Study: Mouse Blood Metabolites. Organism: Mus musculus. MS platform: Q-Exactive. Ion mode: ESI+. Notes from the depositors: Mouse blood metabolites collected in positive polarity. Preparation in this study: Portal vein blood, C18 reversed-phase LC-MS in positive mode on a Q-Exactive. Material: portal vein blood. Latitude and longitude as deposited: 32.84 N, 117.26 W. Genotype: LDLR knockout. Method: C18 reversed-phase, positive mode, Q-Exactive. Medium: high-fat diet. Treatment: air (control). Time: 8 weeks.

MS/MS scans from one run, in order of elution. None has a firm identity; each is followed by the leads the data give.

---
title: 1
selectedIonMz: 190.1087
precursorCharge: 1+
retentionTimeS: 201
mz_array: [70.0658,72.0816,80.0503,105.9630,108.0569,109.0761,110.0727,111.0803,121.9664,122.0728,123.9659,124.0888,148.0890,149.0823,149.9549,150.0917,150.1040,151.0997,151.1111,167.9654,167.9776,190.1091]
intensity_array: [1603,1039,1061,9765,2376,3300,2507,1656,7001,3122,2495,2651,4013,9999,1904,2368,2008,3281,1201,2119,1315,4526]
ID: Ion formula probably C9H12N5+. This ion alone may not settle the call. Much of the strong signal is not assigned to this ion.

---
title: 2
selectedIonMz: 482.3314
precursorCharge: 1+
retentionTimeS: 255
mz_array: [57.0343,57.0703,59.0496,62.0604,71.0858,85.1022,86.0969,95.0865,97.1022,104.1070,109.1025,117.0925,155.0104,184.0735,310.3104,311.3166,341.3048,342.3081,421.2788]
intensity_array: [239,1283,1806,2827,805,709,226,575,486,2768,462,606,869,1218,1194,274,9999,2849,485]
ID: By mass alone: 104.1070 C5H14NO+, 95.0865 C7H11+, 85.1022 C6H13+, 71.0858 C5H11+, 62.0604 C2H8NO+, 59.0496 C3H7O+, 57.0703 C4H9+.

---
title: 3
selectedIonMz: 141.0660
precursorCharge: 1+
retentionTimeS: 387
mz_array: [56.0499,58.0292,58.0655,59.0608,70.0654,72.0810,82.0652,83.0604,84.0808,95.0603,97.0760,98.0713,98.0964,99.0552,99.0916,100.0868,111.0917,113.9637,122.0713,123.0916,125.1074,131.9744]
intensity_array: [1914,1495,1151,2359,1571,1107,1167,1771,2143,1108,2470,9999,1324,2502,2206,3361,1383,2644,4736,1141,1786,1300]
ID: C6H9N2O2+; most likely C6H8N2O2 as [M+H]+. No structure assigned. Much of the strong signal is not assigned to this ion.

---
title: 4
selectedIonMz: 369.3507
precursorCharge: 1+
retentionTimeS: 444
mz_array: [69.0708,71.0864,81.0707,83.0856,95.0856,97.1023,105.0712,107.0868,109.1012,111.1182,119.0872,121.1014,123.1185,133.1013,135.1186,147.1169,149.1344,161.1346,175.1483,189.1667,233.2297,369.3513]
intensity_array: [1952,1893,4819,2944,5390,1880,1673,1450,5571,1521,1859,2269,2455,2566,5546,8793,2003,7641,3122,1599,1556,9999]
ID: [M+H-H2O]+ of C27H46O; a weak lead is Cholesterol, CC(C)CCCC(C)C1CCC2C3CC=C4CC(O)CCC4(C)C3CCC12C or something close to it. Class: Steroids and steroid derivatives.
Annotated peaks: m/z 69.0708 C5H9+; m/z 71.0864 C5H11+; m/z 81.0707 C6H9+; m/z 83.0856 C6H11+; m/z 95.0856 C7H11+; m/z 109.1012 C8H13+; m/z 121.1014 C9H13+; m/z 133.1013 C10H13+; m/z 147.1169 C11H15+; m/z 175.1483 C13H19+; m/z 369.3513 C27H45+ precursor
Candidates for C27H46O [M+H-H2O]+, with the chance of each: 0.29 Cholesterol, CC(C)CCCC(C)C1CCC2C3CC=C4CC(O)CCC4(C)C3CCC12C; 0.71 other

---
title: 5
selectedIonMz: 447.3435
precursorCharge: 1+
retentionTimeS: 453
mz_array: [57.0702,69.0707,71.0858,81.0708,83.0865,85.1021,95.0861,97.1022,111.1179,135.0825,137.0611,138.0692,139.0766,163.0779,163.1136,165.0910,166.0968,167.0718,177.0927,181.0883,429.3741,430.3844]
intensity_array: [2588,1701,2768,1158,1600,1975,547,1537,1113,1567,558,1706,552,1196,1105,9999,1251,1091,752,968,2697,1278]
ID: By mass alone: 111.1179 C8H15+, 97.1022 C7H13+, 95.0861 C7H11+, 85.1021 C6H13+, 83.0865 C6H11+, 81.0708 C6H9+, 71.0858 C5H11+, 69.0707 C5H9+, 57.0702 C4H9+.

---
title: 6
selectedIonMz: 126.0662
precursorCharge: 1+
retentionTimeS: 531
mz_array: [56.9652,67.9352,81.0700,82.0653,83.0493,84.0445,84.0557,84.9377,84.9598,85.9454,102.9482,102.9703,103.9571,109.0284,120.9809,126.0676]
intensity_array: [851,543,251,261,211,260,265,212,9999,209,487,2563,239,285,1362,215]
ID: C5H8N3O+; most likely C5H7N3O as [M+H]+. No structure assigned. Much of the strong signal is not assigned to this ion.
